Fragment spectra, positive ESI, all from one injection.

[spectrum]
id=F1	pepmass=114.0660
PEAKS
44.0494(98) [C2H6N+ (loss of C2H2N2O)] 59.0427(6) 68.0492(9) 114.0660(100) [C4H8N3O+ (precursor)]
ID: C4H8N3O+; most likely C4H7N3O as [M+H]+. No structure assigned. It comes off at 253 s. CE 50.
Chance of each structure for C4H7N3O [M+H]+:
  Creatinine, CN1CC(=O)NC1=N 0.37
  none of these 0.63

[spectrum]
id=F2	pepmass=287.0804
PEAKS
60.9261(20) 71.0491(22) [C4H7O+] 97.0053(31) [CH6O3P+] 99.0808(23) [C6H11O+] 177.0676(77) [C7H14O3P+]
180.0808(100)
ID: Tentative composition C9H21O6P2+. It comes off at 252 s. CE 50.
Chance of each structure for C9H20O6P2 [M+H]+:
  CCC1(COP(C)(=O)OC)COP(C)(=O)OC1 0.36
  none of these 0.64

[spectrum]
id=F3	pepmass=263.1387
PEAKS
60.0808(79) [C3H10N+] 130.0651(89) [C9H8N+] 158.0603(100) [C10H8NO+] 200.1363(62)
ID: Tentative composition C14H19N2O3+. Class: Indoles and derivatives. It comes off at 252 s. CE 50.

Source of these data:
Organism or sample type: Homo sapiens (uninfected)
Instrument: Thermo Orbitrap Exploris 240
This injection: dose: 41 µM; material: red blood cells; time: 8 h; health: uninfected; chromatography: HILIC; Atlantis Premier BEH Z-HILIC (100 x 2.1mm, 1.7um)
Title: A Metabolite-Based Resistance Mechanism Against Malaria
